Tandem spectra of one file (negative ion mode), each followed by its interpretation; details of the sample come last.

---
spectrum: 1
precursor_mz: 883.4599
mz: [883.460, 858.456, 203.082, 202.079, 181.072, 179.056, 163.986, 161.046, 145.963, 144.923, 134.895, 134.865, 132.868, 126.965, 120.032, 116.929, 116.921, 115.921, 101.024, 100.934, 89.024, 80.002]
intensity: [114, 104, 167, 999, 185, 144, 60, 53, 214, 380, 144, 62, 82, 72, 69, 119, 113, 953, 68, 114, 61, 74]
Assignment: Small ions: 161.046 C6H9O5-, 101.024 C4H5O3-, 89.024 C3H5O3-. Formula: undetermined. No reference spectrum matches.

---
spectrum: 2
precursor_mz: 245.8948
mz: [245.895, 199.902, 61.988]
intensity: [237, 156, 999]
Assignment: Likely inorganic or metal-containing ion. This scan alone may not settle the call.

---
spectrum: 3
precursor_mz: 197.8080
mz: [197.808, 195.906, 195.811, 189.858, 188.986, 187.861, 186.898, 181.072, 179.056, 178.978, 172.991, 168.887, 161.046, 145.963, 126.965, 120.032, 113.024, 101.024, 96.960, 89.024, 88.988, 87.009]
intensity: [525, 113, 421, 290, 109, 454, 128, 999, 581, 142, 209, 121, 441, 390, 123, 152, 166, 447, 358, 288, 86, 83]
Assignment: Formula: undetermined. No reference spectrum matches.
